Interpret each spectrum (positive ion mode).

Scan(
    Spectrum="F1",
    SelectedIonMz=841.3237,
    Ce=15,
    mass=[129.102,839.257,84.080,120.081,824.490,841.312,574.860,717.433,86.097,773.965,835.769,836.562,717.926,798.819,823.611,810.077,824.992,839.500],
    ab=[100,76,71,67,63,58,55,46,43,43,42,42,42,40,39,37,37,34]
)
Unassigned. The spectrum may be mixed. Eluted at 14.6 min.

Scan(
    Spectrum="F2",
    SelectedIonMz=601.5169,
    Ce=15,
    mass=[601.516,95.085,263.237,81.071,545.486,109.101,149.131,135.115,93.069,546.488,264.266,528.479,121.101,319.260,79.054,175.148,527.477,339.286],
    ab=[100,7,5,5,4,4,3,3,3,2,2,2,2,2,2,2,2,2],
    annotation=["C39H69O4+ precursor","C7H11+","C18H31O+","C6H9+","C36H65O3+ loss of C3H4O","C8H13+","C11H17+","C10H15+","C7H9+","","","","C9H13+","C21H35O2+","C6H7+","C13H19+","C36H63O2+ loss of C3H6O2","C21H39O3+"]
)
Best ion formula, uncertain: C39H69O4+. This spectrum alone may not be enough to confirm it. Eluted at 12.9 min.

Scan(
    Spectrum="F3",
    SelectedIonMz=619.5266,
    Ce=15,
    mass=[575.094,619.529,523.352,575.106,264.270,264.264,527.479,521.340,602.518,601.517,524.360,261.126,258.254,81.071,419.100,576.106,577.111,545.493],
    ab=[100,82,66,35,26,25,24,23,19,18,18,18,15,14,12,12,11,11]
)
Best ion formula, uncertain: C39H71O5+. Another ion of the same compound would help confirm this. Much of the strong signal is not assigned to this ion. The spectrum may be mixed. Eluted at 12.4 min.

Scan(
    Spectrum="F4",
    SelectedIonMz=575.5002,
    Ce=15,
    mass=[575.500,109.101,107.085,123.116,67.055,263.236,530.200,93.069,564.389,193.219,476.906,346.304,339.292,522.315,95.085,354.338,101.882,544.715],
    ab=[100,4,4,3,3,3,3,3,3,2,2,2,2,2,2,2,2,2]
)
Best ion formula, uncertain: C37H67O4+. A better scan would help confirm this. Eluted at 12.6 min.

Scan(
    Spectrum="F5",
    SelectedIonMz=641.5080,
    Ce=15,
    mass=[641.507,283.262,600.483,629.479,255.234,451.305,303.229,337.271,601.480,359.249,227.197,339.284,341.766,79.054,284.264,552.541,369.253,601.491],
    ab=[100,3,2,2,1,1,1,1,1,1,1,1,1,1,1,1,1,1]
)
Best ion formula, uncertain: C39H70NaO5+. A better scan would help confirm this. Eluted at 13.0 min.

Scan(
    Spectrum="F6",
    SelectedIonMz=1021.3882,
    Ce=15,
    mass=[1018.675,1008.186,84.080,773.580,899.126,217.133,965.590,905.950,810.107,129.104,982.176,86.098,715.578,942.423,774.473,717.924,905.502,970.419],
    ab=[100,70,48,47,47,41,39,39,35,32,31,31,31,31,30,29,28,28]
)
Unknown. The spectrum may be mixed. Eluted at 14.8 min.

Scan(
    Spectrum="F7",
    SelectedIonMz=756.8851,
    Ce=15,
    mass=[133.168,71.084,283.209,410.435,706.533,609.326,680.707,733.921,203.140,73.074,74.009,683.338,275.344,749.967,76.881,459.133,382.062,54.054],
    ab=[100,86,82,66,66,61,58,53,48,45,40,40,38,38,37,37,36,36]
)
Not annotated. The spectrum may be mixed. Eluted at 10.5 min.

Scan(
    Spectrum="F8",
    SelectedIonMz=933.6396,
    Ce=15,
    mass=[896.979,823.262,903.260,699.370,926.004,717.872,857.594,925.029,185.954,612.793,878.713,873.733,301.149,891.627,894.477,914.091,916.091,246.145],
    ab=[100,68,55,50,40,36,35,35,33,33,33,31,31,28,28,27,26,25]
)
Not annotated. The spectrum may be mixed. Eluted at 10.4 min.

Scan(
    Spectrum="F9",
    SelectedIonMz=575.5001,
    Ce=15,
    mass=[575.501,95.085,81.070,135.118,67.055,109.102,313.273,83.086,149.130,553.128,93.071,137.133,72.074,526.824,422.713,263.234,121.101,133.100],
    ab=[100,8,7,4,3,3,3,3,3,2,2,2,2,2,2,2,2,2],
    annotation=["C37H67O4+ precursor","C7H11+","C6H9+","C10H15+","C5H7+","C8H13+","C19H37O3+","C6H11+","C11H17+","","C7H9+","C10H17+","","","","C18H31O+","C9H13+","C10H13+"]
)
Best ion formula, uncertain: C37H67O4+. A better scan would help confirm this. Eluted at 14.0 min.

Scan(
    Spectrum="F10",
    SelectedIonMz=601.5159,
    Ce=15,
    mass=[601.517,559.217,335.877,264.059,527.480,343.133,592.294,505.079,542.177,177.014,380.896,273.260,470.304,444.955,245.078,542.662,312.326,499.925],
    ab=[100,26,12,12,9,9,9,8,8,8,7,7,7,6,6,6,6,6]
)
Unassigned. Eluted at 11.7 min.

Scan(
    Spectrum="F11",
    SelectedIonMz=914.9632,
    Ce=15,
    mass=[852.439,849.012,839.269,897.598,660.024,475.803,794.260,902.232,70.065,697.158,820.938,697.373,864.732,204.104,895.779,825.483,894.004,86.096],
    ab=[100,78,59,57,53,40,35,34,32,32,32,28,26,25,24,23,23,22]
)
Unknown. The spectrum may be mixed. Eluted at 10.4 min.

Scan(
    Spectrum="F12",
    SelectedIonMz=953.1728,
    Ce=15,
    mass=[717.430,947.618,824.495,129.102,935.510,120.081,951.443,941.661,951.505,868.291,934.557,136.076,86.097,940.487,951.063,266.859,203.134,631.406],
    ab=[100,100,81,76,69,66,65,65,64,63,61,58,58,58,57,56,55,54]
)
Reads as multiply charged ion. Another ion of the same compound would help confirm this. The spectrum may be mixed. Eluted at 14.5 min.

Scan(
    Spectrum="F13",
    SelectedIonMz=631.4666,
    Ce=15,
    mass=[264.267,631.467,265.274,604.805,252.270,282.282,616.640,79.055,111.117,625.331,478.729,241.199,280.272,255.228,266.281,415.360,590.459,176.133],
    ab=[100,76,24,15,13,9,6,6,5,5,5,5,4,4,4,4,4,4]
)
No annotation. Eluted at 14.2 min.

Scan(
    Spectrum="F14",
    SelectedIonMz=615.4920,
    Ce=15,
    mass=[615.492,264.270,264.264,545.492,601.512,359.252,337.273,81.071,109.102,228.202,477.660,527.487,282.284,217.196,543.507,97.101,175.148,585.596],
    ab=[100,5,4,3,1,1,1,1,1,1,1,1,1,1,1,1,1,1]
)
Unknown. Eluted at 13.4 min.

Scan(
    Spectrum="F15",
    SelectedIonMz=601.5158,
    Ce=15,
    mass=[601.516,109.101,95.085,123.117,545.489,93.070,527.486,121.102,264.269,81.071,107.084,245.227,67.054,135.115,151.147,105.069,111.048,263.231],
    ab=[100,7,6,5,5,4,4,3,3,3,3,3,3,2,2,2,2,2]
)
Ranked ion formulas (unconfirmed): C34H69N2O6+, score 0.21. Eluted at 13.9 min.

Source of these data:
MS platform: Waters SYNAPT G2-S
